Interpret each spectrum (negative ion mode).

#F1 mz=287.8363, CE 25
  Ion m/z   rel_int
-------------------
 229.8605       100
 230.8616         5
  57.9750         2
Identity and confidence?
Likely inorganic or metal-containing ion. A better scan would help confirm this.

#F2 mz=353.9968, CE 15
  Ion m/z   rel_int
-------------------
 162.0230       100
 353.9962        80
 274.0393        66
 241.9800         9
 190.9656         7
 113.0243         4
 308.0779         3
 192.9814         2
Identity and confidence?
Neutral losses: SO3 to 274.0393. Tentative formulas, best first: C10H12NO9S2- 0.77. If right, neutral C10H13NO9S2, [M-H]-. If C10H12NO9S2-: main product ions: 274.0393 C10H12NO6S-, 241.9800 C5H8NO6S2-, 190.9656 C5H3O6S-, 162.0230 C5H8NO3S-, 113.0243 C5H5O3-.

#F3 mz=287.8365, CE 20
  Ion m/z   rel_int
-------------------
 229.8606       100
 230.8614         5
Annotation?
Likely inorganic or metal-containing ion.

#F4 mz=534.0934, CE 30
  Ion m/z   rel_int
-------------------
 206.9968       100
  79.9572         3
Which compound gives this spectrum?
Tentative formulas, best first: C20H24NO14S- 0.13.

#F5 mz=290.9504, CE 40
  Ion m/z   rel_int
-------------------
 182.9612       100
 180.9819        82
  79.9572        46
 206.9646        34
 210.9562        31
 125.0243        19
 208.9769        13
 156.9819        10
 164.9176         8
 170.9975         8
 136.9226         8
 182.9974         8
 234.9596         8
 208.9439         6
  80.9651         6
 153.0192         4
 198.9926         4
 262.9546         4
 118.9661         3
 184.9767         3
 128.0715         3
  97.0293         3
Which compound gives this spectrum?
Likely inorganic or metal-containing ion.

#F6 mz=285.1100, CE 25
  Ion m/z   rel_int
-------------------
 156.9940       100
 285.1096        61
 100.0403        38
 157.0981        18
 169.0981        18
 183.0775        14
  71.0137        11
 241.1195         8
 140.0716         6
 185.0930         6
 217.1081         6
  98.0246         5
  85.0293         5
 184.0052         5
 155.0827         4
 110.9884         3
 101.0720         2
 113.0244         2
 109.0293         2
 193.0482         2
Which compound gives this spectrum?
Tentative composition C12H17N2O6-.

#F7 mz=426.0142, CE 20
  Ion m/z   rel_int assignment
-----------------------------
 382.0232       100 C21H14Cl2NS- (loss of CO2)
 426.0137        20 C22H14Cl2NO2S- precursor
 230.9598         9
 274.9499         3
 380.0076         3
Identity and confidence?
Tentative composition C22H14Cl2NO2S-.
Possible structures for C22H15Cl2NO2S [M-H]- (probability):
  O=C(O)c1c(Sc2ccccc2)c2cc(Cl)ccc2n1Cc1ccc(Cl)cc1 (0.34)
  not listed (0.66)

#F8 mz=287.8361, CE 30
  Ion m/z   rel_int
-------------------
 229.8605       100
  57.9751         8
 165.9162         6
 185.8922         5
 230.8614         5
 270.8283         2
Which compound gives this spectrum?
Likely inorganic or metal-containing ion. A better scan would help confirm this.

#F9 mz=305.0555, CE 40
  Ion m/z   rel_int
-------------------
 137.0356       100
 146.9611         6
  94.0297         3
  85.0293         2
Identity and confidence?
Tentative formulas, best first: C10H14N2O7P- 0.35; C11H14ClN2O6- 0.16.

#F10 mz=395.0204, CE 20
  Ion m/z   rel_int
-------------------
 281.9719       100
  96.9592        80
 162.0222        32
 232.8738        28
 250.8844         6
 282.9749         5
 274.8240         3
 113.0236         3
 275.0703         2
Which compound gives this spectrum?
Likely inorganic or metal-containing ion.

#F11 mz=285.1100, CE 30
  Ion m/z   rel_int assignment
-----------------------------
 156.9940       100
 100.0403        69 C4H6NO2-
 183.0775        46 C8H11N2O3-
 285.1096        35 C12H17N2O6- precursor
 169.0981        30 C8H13N2O2-
 157.0981        30 C7H13N2O2-
  71.0137        25 C3H3O2-
  85.0294        11 C4H5O2-
 110.9885        10
  98.0246        10 C4H4NO2-
 185.0931         9 C8H13N2O3-
  99.0563         8 C4H7N2O-
 140.0716         7 C7H10NO2-
 155.0825         7 C7H11N2O2-
 101.0718         6 C4H9N2O-
 241.1194         6 C11H17N2O4- (loss of CO2)
 217.1085         5 C10H17O5- (loss of C2N2O)
 184.0052         5
 182.0458         5 C8H8NO4-
  84.0453         5 C4H6NO-
 111.0562         4
 109.0293         3
Which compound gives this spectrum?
Tentative composition C12H17N2O6-.

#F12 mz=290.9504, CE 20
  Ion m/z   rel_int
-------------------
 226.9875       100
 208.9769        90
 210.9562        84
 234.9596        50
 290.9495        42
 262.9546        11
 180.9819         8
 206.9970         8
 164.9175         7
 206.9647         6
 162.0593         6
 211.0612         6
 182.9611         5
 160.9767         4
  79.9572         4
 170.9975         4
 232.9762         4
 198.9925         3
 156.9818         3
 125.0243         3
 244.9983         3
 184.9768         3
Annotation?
Likely inorganic or metal-containing ion.

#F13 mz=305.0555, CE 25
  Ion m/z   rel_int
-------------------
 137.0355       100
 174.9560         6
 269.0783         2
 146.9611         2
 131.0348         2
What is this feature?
Tentative formulas, best first: C10H14N2O7P- 0.58; C11H14ClN2O6- 0.16. If right, neutral C10H15N2O7P, [M-H]-. If C10H14N2O7P-: fragments: 174.9560 C3N2O5P-, 137.0355 C6H5N2O2-.

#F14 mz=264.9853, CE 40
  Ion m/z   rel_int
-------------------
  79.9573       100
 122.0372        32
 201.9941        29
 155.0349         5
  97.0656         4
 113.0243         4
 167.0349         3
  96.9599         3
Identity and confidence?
Tentative formulas, best first: C8H9O6S2- 0.38.

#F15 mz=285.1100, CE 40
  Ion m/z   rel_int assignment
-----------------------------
 156.9939       100
 183.0774        85 C8H11N2O3-
 100.0403        63 C4H6NO2-
 110.9885        47
  71.0137        35 C3H3O2-
  99.0563        34 C4H7N2O-
 111.0562        24 C5H7N2O-
 169.0981        18 C8H13N2O2-
  85.0293        12 C4H5O2-
  72.9728        11
 157.0981        11 C7H13N2O2-
  98.0247         9 C4H4NO2-
  84.0453         9 C4H6NO-
 101.0720         8 C4H9N2O-
 109.0293         7 C6H5O2-
 184.0049         6
 140.0354         5 C6H6NO3-
  89.0065         5
 135.0448         5 C8H7O2-
  59.0136         5 C2H3O2-
 140.0714         5 C7H10NO2-
 185.0931         4 C8H13N2O3-
What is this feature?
Tentative composition C12H17N2O6-.

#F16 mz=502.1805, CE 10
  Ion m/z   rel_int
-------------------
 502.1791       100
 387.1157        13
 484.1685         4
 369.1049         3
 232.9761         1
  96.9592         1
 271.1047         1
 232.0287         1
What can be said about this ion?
Neutral losses: H2O to 484.1685.

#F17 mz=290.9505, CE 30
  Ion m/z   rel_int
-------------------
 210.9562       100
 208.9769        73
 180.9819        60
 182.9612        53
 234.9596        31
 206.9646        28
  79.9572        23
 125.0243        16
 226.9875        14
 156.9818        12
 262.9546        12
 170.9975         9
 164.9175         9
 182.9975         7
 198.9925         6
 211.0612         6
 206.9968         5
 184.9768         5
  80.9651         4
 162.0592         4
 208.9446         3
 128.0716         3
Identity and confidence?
Likely inorganic or metal-containing ion.

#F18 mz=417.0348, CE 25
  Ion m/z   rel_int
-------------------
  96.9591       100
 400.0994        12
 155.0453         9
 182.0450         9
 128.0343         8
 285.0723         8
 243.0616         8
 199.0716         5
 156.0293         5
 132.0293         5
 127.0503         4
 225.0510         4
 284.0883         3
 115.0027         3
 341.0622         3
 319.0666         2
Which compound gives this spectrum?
Tentative formulas, best first: C17H13N4O5S2- 0.17.

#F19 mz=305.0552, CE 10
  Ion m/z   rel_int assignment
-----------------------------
 305.0548       100 C11H14ClN2O6- precursor
 137.0354        30 C6H5N2O2-
 269.0780         9 C11H13N2O6- (loss of HCl)
  96.9596         1
 174.9559         1
What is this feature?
Tentative composition C11H14ClN2O6-.

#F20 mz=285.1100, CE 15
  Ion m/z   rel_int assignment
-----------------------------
 285.1095       100 C12H17N2O6- precursor
 156.9940         6
 100.0403         5 C4H6NO2-
 241.1195         4 C11H17N2O4- (loss of CO2)
 169.0981         2 C8H13N2O2-
 157.0981         2 C7H13N2O2-
 258.9919         1
 140.0716         1 C7H10NO2-
 217.1083         1 C10H17O5- (loss of C2N2O)
 113.0240         1 C5H5O3-
  71.0136         1 C3H3O2-
 267.0992         1 C12H15N2O5- (loss of H2O)
 185.0930         1 C8H13N2O3-
  85.0292         1 C4H5O2-
 193.0484         1
 268.1021         1
 183.0777         1 C8H11N2O3-
 155.0824         1 C7H11N2O2-
What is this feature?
Tentative composition C12H17N2O6-.

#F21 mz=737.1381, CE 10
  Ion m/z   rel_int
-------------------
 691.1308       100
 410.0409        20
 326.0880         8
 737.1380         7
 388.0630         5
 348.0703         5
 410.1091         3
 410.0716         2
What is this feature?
Neutral losses: CH2O2 to 691.1308. Tentative formulas, best first: C35H29O18- 0.56.

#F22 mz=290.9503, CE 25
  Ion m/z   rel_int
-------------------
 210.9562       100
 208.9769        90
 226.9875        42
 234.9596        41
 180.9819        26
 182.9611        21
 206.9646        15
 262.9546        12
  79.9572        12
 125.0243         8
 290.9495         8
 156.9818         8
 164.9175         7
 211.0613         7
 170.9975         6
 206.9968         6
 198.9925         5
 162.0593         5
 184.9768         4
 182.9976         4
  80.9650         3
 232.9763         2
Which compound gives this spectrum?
Likely inorganic or metal-containing ion.

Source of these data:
Study organism: Homo sapiens
Dataset: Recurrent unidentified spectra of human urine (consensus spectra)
